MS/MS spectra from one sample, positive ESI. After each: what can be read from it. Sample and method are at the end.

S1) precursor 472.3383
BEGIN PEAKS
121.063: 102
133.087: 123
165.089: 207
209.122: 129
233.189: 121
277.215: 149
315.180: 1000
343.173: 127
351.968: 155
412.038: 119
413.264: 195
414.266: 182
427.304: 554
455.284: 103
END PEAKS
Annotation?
Losses from the precursor: C3H9N to 413.264. Small ions: 133.087 C6H13O3+. Tentative formulas, best first: C24H46N3O6+, score 0.13. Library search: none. It comes off at 797 s.

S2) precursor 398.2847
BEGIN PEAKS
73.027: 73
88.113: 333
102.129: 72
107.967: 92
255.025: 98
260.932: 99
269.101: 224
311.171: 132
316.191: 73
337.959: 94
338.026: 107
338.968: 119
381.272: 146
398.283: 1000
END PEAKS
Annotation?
Small ions: 102.129 C6H16N+, 88.113 C5H14N+. No formula scored well. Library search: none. It comes off at 796 s.

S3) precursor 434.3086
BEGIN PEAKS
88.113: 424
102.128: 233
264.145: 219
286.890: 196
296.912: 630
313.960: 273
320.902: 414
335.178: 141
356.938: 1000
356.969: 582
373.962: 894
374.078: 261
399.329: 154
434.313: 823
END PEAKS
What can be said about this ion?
Small ions: 102.128 C6H16N+, 88.113 C5H14N+. No formula scored well. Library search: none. It comes off at 786 s.

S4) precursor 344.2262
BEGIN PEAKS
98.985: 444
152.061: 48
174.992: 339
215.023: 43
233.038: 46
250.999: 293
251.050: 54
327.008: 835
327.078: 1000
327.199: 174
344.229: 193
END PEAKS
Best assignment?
Best ion formula, uncertain: C14H34NO8+. The call may need more than this one scan. Some main peaks are unassigned, so the spectrum may be mixed. It comes off at 835 s.

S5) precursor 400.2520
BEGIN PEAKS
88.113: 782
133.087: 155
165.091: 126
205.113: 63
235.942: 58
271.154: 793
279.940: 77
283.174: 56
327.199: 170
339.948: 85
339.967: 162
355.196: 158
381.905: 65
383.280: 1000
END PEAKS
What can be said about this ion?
Losses from the precursor: C2H7N to 355.196. Small ions: 133.087 C6H13O3+, 88.113 C5H14N+. Often a marker: 133.087 (polyethylene glycol unit); isomers are possible. No formula scored well. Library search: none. It comes off at 785 s.

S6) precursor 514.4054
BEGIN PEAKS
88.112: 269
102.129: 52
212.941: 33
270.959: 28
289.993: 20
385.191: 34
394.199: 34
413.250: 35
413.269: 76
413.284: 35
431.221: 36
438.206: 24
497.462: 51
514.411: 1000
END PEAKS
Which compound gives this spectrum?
Small ions: 102.129 C6H16N+, 88.112 C5H14N+. Tentative formulas, best first: C36H52NO+, score 0.18. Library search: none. It comes off at 744 s.

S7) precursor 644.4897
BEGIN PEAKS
89.060: 11 <C4H9O2+>
133.087: 19 <C6H13O3+>
177.112: 11 <C8H17O4+>
415.256: 23 <C18H39O10+>
459.279: 178 <C20H43O11+ (loss of C12H27N)>
627.474: 10
644.493: 1000 <C32H70NO11+ (precursor)>
END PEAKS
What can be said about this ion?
Tentatively CCCCCCCCCCCCOCCOCCOCCOCCOCCOCCOCCOCCOCCOCCO or a related isomer (C32H66O11, [M+NH4]+). It comes off at 769 s.
Structure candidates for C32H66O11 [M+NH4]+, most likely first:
- CCCCCCCCCCCCOCCOCCOCCOCCOCCOCCOCCOCCOCCOCCO, p=0.19
- CCCCCCCCCCC(C)OCCOCCOCCOCCOCCOCCOCCOCCOCCOCCO (in silico), p=0.03
- other, p=0.78

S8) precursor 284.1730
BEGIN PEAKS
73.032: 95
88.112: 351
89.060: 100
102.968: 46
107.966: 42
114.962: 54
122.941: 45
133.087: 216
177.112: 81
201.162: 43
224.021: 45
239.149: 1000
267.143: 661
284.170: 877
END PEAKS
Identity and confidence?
Small ions: 133.087 C6H13O3+, 89.060 C4H9O2+, 88.112 C5H14N+. Often a marker: 133.087 (polyethylene glycol unit); isomers are possible. No formula scored well. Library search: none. It comes off at 829 s.

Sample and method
Study design: Study of how chronic exercise training and an acute exercise session affect metabolic risk factors and adipose tissue in overweight adults. Adipose tissue was sampled before and one hour after a 1 h exercise session. Pooled plasma, lipid standards and experiment pools serve as controls.
Method: QTOF positive mode
Run type: pooled QC
Data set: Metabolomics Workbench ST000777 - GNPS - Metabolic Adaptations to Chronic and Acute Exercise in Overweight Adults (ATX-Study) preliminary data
Keywords: Metabolomics Workbench, ST000777, MS analysis
